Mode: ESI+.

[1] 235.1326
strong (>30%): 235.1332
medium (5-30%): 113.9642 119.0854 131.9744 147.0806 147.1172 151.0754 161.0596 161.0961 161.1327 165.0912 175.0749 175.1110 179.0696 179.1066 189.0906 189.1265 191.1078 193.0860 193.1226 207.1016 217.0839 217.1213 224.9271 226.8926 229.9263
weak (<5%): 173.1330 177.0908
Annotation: C14H19O3+; most likely C14H18O3 as [M+H]+. No structure assigned. (p = 0.77). Observed at 14.7 min.
Fragment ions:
119.0854 = C9H11+
147.0806 = C10H11O+ loss of C4H8O2
151.0754 = C9H11O2+ loss of C5H8O
161.0596 = C10H9O2+ loss of C4H10O
161.0961 = C11H13O+ loss of C3H6O2
161.1327 = C12H17+ loss of C2H2O3
165.0912 = C10H13O2+ loss of C4H6O
175.0749 = C11H11O2+ loss of C3H8O
175.1110 = C12H15O+ loss of C2H4O2
177.0908 = C11H13O2+ loss of C3H6O
179.0696 = C10H11O3+ loss of C4H8
179.1066 = C11H15O2+ loss of C3H4O
189.0906 = C12H13O2+ loss of C2H6O
189.1265 = C13H17O+ loss of CH2O2
193.0860 = C11H13O3+ loss of C3H6
207.1016 = C12H15O3+ loss of C2H4
217.1213 = C14H17O2+ loss of H2O
235.1332 = C14H19O3+ precursor

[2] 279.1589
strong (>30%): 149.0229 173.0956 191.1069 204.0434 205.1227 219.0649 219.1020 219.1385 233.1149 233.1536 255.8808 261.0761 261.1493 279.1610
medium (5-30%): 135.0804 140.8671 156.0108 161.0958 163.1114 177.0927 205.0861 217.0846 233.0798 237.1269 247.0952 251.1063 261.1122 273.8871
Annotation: The ion is C16H23O4+. Observed at 14.8 min.

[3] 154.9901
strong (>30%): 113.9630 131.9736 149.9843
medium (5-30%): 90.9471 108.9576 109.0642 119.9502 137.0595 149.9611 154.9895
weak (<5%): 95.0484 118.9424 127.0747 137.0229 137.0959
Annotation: Reads as inorganic or metal-containing ion. (p = 0.80). Observed at 14.9 min.

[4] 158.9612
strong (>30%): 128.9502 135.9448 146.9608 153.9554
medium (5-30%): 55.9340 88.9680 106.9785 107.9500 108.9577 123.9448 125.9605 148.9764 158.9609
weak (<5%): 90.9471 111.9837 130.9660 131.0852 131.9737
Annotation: Reads as inorganic or metal-containing ion. (p = 0.80). Observed at 14.9 min.

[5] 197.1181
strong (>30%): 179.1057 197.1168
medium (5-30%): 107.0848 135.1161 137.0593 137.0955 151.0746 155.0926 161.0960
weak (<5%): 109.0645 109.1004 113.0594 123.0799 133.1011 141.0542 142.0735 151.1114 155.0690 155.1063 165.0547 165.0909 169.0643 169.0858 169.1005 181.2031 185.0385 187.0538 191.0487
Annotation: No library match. Formula: undetermined. Neutral losses: 2 H2O to 161.0960, C2H4O2 to 137.0955. By mass alone: 169.1005 C13H13+, 151.1114 C10H15O+, 151.0746 C9H11O2+, 141.0542 C7H9O3+, 137.0955 C9H13O+, 137.0593 C8H9O2+, 135.1161 C10H15+, 123.0799 C8H11O+, 109.1004 C8H13+, 109.0645 C7H9O+, 107.0848 C8H11+. Observed at 15.0 min.

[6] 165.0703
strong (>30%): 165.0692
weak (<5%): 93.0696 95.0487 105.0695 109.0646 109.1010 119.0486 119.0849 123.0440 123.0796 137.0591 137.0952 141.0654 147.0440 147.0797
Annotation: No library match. Formula: undetermined. Observed at 15.1 min.

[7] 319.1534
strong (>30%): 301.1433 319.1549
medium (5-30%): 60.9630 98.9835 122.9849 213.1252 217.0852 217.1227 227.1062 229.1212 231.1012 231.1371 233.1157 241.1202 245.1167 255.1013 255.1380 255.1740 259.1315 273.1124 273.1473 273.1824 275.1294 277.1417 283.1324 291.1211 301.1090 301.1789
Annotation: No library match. Formula: undetermined. Neutral losses: 2 H2O to 283.1324, C2H2O to 277.1417, CH2O2 to 273.1473, C2H4O2 to 259.1315. Observed at 15.1 min.

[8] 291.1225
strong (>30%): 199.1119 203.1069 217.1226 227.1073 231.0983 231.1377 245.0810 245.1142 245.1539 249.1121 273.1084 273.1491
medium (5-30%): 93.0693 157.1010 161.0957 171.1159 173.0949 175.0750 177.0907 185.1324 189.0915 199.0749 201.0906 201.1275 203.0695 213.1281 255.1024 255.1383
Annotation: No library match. Formula: undetermined. Neutral losses: C2H2O to 249.1121, C2H6O to 245.0810, C2H2O3 to 217.1226. By mass alone: 173.0949 C12H13O+, 171.1159 C13H15+, 93.0693 C7H9+. Observed at 15.5 min.

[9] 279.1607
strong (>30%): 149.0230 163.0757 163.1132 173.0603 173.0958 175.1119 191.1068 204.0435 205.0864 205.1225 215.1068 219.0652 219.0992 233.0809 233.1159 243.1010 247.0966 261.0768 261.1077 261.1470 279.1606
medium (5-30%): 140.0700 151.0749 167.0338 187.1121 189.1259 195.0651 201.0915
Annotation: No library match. Formula: undetermined. Observed at 15.5 min.

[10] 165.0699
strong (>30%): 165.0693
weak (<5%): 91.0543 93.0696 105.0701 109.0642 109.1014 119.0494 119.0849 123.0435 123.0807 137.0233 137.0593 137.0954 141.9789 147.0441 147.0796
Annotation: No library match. Formula: undetermined. Observed at 15.6 min.

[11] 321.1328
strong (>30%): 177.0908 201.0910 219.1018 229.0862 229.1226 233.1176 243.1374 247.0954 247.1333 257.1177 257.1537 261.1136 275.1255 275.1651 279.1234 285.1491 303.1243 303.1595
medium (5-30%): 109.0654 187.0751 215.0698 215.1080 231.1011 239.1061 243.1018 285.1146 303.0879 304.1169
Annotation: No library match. Formula: undetermined. Neutral losses: CH2O2 to 275.1255. Observed at 15.6 min.

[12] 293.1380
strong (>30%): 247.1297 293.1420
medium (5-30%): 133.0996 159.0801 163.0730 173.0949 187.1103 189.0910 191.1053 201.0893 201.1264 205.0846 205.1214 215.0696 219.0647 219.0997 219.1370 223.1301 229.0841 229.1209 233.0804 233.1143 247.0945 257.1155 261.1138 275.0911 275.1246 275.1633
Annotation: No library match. Formula: undetermined. Neutral losses: 2 H2O to 257.1155, C2H6O to 247.0945, CH2O2 + H2O to 229.1209, C2H2O3 to 219.1370. By mass alone: 173.0949 C12H13O+. Observed at 15.6 min.

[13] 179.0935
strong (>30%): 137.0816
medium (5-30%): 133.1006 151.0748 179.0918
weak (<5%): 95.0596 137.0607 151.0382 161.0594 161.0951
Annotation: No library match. Formula: undetermined. Neutral losses: C2H2O to 137.0816. By mass alone: 151.0748 C9H11O2+, 137.0816 C6H9N4+, 133.1006 C10H13+. Observed at 15.9 min.

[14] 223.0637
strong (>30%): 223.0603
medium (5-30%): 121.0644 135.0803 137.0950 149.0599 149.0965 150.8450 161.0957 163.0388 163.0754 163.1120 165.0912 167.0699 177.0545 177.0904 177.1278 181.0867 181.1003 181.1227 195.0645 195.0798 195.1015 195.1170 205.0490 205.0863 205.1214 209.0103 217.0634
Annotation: Likely calcium adduct ion: CaC10H15O3+. (p = 0.66). Observed at 16.0 min.

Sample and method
Source given for the study: environmental samples
MS platform: LTQ Orbitrap Elite
Preparation in this study: Seawater dissolved organic matter extracted by PPL solid-phase extraction; DDA LC-MS/MS in positive mode on an LTQ Orbitrap Elite.
Material: seawater dissolved organic matter
Extract: PPL solid-phase extraction
Method: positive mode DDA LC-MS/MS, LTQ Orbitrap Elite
Setting: coastal pier, diel sampling
Dataset: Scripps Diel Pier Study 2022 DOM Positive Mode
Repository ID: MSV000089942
